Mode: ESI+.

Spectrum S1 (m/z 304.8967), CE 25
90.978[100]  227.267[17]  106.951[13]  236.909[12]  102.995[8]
Reads as inorganic or metal-containing ion. It comes off at 4.5 min.

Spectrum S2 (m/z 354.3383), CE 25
354.339[100](C22H44NO2+ precursor)  309.280[39](C20H37O2+ (C2H7N lost))  90.092[10](C4H12NO+)  274.966[9]  109.102[8](C8H13+)  263.163[8]  119.139[7]  168.040[7]  106.085[7]
Ion formula probably C22H44NO2+. It comes off at 4.6 min.
Chance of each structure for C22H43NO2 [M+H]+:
  2-(dimethylamino)ethyl (Z)-octadec-9-enoate, CCCCCCCCC=CCCCCCCCC(=O)OCCN(C)C 0.22
  N-(2-ethoxyethyl)octadec-9-enamide, CCCCCCCCC=CCCCCCCCC(=O)NCCOCC 0.07
  2-(ethylamino)ethyl (Z)-octadec-9-enoate, CCCCCCCCC=CCCCCCCCC(=O)OCCNCC 0.05
  something else 0.66

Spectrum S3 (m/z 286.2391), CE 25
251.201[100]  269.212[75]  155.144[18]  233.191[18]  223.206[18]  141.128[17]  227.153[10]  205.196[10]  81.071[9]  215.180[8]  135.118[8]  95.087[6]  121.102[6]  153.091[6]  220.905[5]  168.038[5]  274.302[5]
C16H32NO3+; most likely C16H28O3 as [M+NH4]+. No structure assigned. It comes off at 4.5 min.

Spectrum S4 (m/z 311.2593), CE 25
275.201[100]  293.213[92]  279.232[66]  81.071[59](C6H9+)  95.087[48](C7H11+)  164.922[48]  294.289[42]  109.102[42](C8H13+)  123.118[35](C9H15+)  83.086[34](C6H11+)  121.102[32](C9H13+)  135.118[31](C10H15+)  97.102[31](C7H13+)  276.278[31]  247.207[30](C17H27O+ (C2H8O2 lost))  135.081[28](C9H11O+)  311.259[26](C19H35O3+ precursor)  265.217[21]  169.123[20](C10H17O2+)  90.978[20]  149.133[19](C11H17+)  261.221[19]
The ion is C19H35O3+. This scan alone may not settle the call. The spectrum may be mixed. It comes off at 4.6 min.

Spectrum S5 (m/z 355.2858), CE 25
355.288[100](C21H39O4+ precursor)  308.902[39]  95.086[29](C7H11+)  109.102[28](C8H13+)  81.071[25](C6H9+)  97.102[22](C7H13+)  83.086[22](C6H11+)  263.239[21](C18H31O+ (C3H8O3 lost))  299.259[16]  123.118[16](C9H15+)  245.227[15](C18H29+)  90.977[13]  253.254[13](C17H33O+)  310.283[11]  133.102[11](C10H13+)  123.082[11](C8H11O+)  111.118[10](C8H15+)  113.096[9](C7H13O+)  121.102[9](C9H13+)  161.134[8](C12H17+)  331.917[8]  281.247[8]
The ion is C21H39O4+. It comes off at 4.6 min.

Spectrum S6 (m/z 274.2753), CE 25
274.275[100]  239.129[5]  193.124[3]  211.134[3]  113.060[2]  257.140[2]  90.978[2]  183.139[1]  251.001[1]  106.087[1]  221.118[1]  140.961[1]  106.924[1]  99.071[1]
Ion formula probably C16H36NO2+. It comes off at 4.5 min.

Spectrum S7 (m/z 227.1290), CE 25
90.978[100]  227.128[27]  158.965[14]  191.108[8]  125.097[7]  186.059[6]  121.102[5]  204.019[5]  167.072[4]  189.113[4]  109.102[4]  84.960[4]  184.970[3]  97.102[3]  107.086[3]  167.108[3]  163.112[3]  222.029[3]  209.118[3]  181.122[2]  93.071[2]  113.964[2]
Ion formula probably C12H19O4+. Possibly formed in the source. Much of the strong signal is not assigned to this ion. The spectrum may be mixed. It comes off at 4.6 min.

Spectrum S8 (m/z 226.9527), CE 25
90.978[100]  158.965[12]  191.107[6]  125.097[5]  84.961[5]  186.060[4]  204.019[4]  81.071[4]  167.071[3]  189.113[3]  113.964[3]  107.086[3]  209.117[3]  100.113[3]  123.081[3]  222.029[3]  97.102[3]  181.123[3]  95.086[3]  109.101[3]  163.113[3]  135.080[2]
Reads as salt cluster ion (C3HO4F3Na3+). The spectrum may be mixed. It comes off at 4.6 min.

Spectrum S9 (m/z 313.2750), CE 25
313.275[100](C19H37O3+ precursor)  271.227[50]  295.228[35]  95.086[30](C7H11+)  81.071[26](C6H9+)  109.102[24](C8H13+)  277.218[20]  123.117[20](C9H15+)  83.086[16](C6H11+)  97.102[15](C7H13+)  248.901[13]  90.977[13]  85.102[11](C6H13+)  137.133[11](C10H17+)  235.207[11](C16H27O+ (C3H10O2 lost))  127.112[10](C8H15O+)  111.117[10](C8H15+)  121.102[10](C9H13+)  217.196[9]  266.912[9]  299.257[9]  133.102[9](C10H13+)
The ion is C19H37O3+. Possibly formed in the source. The spectrum may be mixed. It comes off at 4.6 min.

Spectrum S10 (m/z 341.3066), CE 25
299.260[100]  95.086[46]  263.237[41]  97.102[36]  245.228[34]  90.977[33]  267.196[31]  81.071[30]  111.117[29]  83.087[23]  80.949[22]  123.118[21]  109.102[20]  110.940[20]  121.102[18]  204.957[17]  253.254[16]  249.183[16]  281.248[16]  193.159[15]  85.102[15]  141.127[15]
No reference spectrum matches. No formula scored well. Losses from the precursor: C3H6 to 299.260. By mass alone: 123.118 C9H15+, 121.102 C9H13+, 111.117 C8H15+, 109.102 C8H13+, 97.102 C7H13+, 95.086 C7H11+, 85.102 C6H13+, 83.087 C6H11+, 81.071 C6H9+. The spectrum may be mixed. It comes off at 4.5 min.

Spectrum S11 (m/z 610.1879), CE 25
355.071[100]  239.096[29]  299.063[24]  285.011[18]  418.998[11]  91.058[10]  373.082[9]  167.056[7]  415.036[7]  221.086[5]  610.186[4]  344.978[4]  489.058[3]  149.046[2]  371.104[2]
Reads as siloxane background ion. It comes off at 4.6 min.

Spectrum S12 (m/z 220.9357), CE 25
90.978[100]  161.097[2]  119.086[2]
Reads as inorganic or metal-containing ion. It comes off at 4.6 min.

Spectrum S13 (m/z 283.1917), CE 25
247.170[100]  265.181[100]  265.217[63]  89.061[57]  95.086[54](C7H11+)  133.087[45]  135.117[41](C10H15+)  109.102[40](C8H13+)  81.071[37](C6H9+)  219.175[34](C15H23O+ (CH2O2 + H2O lost))  123.118[30](C9H15+)  149.097[27](C10H13O+)  266.257[27]  149.134[26](C11H17+)  97.102[24](C7H13+)  127.112[24](C8H15O+)  163.148[24]  139.075[22]  83.086[21](C6H11+)  133.102[21](C10H13+)  137.134[21](C10H17+)  111.082[20](C7H11O+)
The ion is C16H27O4+. The spectrum may be mixed. It comes off at 4.5 min.

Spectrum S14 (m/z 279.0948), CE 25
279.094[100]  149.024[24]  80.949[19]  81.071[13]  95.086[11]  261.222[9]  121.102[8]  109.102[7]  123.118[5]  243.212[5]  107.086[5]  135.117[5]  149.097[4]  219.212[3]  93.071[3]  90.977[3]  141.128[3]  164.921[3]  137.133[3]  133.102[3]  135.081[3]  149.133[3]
Ion formula probably C18H16OP+. This spectrum alone may not be enough to confirm it. The spectrum may be mixed. It comes off at 4.6 min.

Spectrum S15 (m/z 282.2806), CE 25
282.280[100](C18H36NO+ precursor)  247.243[26](C18H31+ (H2O + NH3 lost))  214.008[21]  265.254[21](C18H33O+ (NH3 lost))  97.102[14](C7H13+)  83.086[12](C6H11+)  111.118[11](C8H15+)  135.117[9](C10H15+)  95.086[8](C7H11+)  81.071[8](C6H9+)  109.102[7](C8H13+)  90.977[7]  149.133[7](C11H17+)  121.102[6](C9H13+)  114.092[5](C6H12NO+)  163.148[5]  128.108[5](C7H14NO+)  125.097[4](C8H13O+)  111.081[4](C7H11O+)  123.118[4](C9H15+)  97.066[4](C6H9O+)  100.076[3](C5H10NO+)
The ion is C18H36NO+. It comes off at 4.5 min.

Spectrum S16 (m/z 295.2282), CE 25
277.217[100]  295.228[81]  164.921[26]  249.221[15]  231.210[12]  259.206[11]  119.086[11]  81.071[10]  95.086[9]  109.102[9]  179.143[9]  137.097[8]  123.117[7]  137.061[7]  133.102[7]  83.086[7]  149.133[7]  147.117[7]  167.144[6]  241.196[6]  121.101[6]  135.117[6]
The ion is C18H31O3+. It comes off at 4.5 min.

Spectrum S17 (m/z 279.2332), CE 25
279.233[100](C18H31O2+ precursor)  149.024[81]  80.949[54]  95.086[41](C7H11+)  81.071[37](C6H9+)  261.222[33](C18H29O+ (H2O lost))  121.102[27](C9H13+)  109.102[27](C8H13+)  123.118[16](C9H15+)  107.086[16](C8H11+)  135.117[14](C10H15+)  243.212[13](C18H27+ (2 H2O lost))  141.128[13](C9H17O+)  93.071[12](C7H9+)  149.097[12](C10H13O+)  219.058[11]  137.133[10](C10H17+)  164.921[10]  135.081[9](C9H11O+)  173.133[9]  99.081[9](C6H11O+)  83.086[8](C6H11+)
The ion is C18H31O2+. The spectrum may be mixed. It comes off at 4.6 min.

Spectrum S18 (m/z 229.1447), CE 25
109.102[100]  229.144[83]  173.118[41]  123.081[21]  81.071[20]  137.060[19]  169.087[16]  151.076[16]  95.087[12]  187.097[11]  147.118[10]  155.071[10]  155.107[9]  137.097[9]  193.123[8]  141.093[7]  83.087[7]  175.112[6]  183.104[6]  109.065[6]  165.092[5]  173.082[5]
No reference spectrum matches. Ranked ion formulas (unconfirmed): C12H21O4+ (score 0.83, explains 88%). Top candidate: [M+H]+ of C12H20O4. Assuming C12H21O4+: fragments: 193.123 C12H17O2+, 187.097 C9H15O4+, 173.118 C9H17O3+, 173.082 C8H13O4+, 169.087 C9H13O3+, 165.092 C10H13O2+, 155.107 C9H15O2+, 155.071 C8H11O3+, 151.076 C9H11O2+, 147.118 C11H15+, 141.093 C8H13O2+, 137.097 C9H13O+, 123.081 C8H11O+, 109.102 C8H13+, 109.065 C7H9O+, 95.087 C7H11+, 83.087 C6H11+, 81.071 C6H9+. Losses from the precursor: C3H6 to 187.097. It comes off at 4.5 min.

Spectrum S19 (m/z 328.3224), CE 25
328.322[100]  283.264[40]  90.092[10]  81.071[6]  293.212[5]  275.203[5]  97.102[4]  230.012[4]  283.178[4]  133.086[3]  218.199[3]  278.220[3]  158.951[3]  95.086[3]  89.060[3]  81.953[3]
The ion is C20H42NO2+. This ion alone may not settle the call. It comes off at 4.5 min.

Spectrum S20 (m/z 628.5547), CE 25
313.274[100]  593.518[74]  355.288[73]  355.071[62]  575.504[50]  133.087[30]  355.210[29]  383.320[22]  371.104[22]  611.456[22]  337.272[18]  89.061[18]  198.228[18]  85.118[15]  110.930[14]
The ion is C37H74NO6+. This scan alone may not settle the call. It comes off at 4.6 min.

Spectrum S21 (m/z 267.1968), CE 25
249.186[100]  267.197[92](C16H27O3+ precursor)  95.086[27](C7H11+)  81.071[21](C6H9+)  239.201[19]  121.102[18](C9H13+)  109.102[16](C8H13+)  123.081[16](C8H11O+)  99.081[15](C6H11O+)  109.065[15](C7H9O+)  231.175[14]  203.180[14]  133.101[14](C10H13+)  213.164[14]  221.191[14]  147.119[13](C11H15+)  169.087[13](C9H13O3+ (C7H14 lost))  220.907[12]  165.128[12](C11H17O+)  151.113[11](C10H15O+)  113.097[11](C7H13O+)  228.267[11]
The ion is C16H27O3+. It comes off at 4.6 min.

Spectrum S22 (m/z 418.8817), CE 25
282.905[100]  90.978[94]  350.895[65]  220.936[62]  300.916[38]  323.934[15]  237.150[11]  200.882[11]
Reads as inorganic or metal-containing ion. It comes off at 4.6 min.

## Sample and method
Organism: Mus musculus
Acquired on: Thermo Q Exactive Plus Orbitrap
Treatment: high-fat diet
Genotype: LBP overexpression knock-in (LBP KI/KI)
Time: 16 weeks
Material: liver
Method: positive mode, reversed phase C18
Sample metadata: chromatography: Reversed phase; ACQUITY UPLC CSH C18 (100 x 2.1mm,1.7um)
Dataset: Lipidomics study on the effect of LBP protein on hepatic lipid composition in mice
